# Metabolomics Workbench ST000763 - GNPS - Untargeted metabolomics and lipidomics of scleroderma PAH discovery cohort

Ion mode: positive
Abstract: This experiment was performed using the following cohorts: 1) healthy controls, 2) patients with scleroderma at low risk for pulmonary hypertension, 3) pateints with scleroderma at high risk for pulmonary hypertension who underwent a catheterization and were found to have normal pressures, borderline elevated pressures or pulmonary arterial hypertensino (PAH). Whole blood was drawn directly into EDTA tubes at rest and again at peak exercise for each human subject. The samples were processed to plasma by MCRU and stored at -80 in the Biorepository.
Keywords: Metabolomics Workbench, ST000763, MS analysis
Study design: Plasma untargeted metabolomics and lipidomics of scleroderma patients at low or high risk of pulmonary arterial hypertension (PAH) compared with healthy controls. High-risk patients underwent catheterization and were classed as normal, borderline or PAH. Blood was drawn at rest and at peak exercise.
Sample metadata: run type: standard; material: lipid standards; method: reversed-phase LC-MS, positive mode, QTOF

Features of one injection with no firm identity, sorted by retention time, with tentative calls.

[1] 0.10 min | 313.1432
149.0238 100 C8H5O3+ loss of C11H16O
91.0543 84 C7H7+
313.1438 46 C19H21O4+ precursor
205.0845 42 C12H13O3+ loss of C7H8O
271.9360 9
234.8951 7
294.9395 5
239.0681 4
183.0567 3
100.1130 3
121.0301 2
91.0759 2
295.1904 1
253.0401 1
Call: Likely Benzyl butyl phthalate, CCCCOC(=O)c1ccccc1C(=O)OCc1ccccc1 or a close isomer (C19H20O4, [M+H]+). Class: Benzene and substituted derivatives. (p = 0.81).
Candidates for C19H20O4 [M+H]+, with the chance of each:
- Benzyl butyl phthalate, CCCCOC(=O)c1ccccc1C(=O)OCc1ccccc1, p=0.45
- something else, p=0.55

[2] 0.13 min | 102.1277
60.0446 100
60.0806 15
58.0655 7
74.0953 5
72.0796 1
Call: Precursor loses C3H6 to 60.0806. Fragments with one fitting formula: 74.0953 C4H12N+, 60.0806 C3H10N+, 58.0655 C3H8N+. No confident formula. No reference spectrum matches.

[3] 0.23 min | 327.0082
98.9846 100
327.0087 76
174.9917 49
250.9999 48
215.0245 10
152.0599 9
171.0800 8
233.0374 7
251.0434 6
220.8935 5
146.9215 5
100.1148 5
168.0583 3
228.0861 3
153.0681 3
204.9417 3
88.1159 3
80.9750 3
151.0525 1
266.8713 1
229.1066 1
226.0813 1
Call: C9H19Cl3O4P+; most likely C9H18Cl3O4P as [M+H]+. No structure assigned.

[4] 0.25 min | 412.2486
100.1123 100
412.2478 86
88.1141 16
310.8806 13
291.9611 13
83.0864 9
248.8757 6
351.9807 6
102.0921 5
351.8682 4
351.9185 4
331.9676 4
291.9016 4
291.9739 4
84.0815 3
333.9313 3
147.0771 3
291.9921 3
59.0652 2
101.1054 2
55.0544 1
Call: Fragments with one fitting formula: 100.1123 C6H14N+, 83.0864 C6H11+. Ranked ion formulas (unconfirmed): C25H34NO4+ (35% of fragment height). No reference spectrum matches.

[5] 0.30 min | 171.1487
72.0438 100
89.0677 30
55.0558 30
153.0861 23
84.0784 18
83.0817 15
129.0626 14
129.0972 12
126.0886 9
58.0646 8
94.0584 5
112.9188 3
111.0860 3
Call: Fragments with one fitting formula: 72.0438 C3H6NO+, 58.0646 C3H8N+. No confident formula. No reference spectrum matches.

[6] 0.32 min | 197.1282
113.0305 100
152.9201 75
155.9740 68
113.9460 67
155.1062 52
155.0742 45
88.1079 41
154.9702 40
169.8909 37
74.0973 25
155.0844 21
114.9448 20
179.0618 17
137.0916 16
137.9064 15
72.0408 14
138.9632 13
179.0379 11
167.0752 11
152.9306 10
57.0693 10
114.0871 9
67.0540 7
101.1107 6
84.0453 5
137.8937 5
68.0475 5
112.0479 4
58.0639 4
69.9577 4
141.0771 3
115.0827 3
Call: Fragments with one fitting formula: 84.0453 C4H6NO+, 74.0973 C4H12N+, 67.0540 C5H7+, 57.0693 C4H9+. No confident formula. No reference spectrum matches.

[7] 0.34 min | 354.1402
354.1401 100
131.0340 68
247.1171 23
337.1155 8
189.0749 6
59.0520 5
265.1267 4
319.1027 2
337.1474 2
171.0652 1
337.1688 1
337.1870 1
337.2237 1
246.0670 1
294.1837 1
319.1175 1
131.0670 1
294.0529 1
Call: Precursor loses NH3 to 337.1155. No confident formula. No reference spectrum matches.

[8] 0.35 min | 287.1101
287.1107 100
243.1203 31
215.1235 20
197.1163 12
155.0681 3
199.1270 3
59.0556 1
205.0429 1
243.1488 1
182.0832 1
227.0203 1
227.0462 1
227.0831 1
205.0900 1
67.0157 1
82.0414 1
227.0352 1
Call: Precursor loses CO2 to 243.1203, C5H8O4 to 155.0681. No confident formula. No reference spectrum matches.

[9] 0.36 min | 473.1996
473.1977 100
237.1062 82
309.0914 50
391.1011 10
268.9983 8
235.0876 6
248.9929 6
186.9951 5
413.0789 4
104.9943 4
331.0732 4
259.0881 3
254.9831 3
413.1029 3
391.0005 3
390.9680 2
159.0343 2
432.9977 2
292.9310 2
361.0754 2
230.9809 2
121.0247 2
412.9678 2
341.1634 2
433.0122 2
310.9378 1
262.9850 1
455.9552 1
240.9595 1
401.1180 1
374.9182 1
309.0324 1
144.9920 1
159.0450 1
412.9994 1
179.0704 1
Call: Ion formula probably C20H34NaO11+. Another ion of the same compound would help confirm this.

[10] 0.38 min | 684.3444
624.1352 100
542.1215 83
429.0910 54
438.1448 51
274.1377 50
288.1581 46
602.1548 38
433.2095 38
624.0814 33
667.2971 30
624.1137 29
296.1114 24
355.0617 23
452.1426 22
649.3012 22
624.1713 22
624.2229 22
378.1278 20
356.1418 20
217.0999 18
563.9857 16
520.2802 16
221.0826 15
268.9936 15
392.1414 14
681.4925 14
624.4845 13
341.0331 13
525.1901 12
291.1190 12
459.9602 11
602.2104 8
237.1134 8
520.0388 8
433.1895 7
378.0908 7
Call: Ion formula C30H54NO16+; adduct and structure open. A better scan would help confirm this.

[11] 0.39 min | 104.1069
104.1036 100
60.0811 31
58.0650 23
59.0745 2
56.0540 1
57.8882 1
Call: Precursor loses C2H6O to 58.0650. Fragments with one fitting formula: 60.0811 C3H10N+, 58.0650 C3H8N+. Ranked ion formulas (unconfirmed): C5H14NO+ (78% of fragment height). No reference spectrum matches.

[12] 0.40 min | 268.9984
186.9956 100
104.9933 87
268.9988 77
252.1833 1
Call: Reads as salt cluster ion (C6H9O6Na4+). (p = 0.97)

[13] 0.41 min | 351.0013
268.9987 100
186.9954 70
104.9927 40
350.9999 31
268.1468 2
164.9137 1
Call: Reads as salt cluster ion (C8H12O8Na5+). (p = 0.88)

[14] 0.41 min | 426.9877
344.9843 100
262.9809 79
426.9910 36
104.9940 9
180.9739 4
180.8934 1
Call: Reads as inorganic or metal-containing ion. (p = 0.80)

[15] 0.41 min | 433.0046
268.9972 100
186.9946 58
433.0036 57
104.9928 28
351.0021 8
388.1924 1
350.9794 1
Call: Reads as salt cluster ion (C10H15O10Na6+). (p = 0.83)

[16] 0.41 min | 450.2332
433.2052 100 C20H33O10+ loss of NH3
450.2336 47 C20H36NO10+ precursor
155.0702 18 C8H11O3+
389.1758 6
217.1081 5 C10H17O5+
173.0773 4
111.0442 2
261.1294 1
Call: [M+NH4]+ of C20H32O10, probably 1,4,7,14,17,20-hexaoxacyclohexacosane-8,13,21,26-tetrone, O=C1CCCCC(=O)OCCOCCOC(=O)CCCCC(=O)OCCOCCO1. Class: Carboxylic acids and derivatives. (p = 0.74).
Candidates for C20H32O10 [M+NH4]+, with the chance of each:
- 1,4,7,14,17,20-hexaoxacyclohexacosane-8,13,21,26-tetrone, O=C1CCCCC(=O)OCCOCCOC(=O)CCCCC(=O)OCCOCCO1, p=0.74
- something else, p=0.26
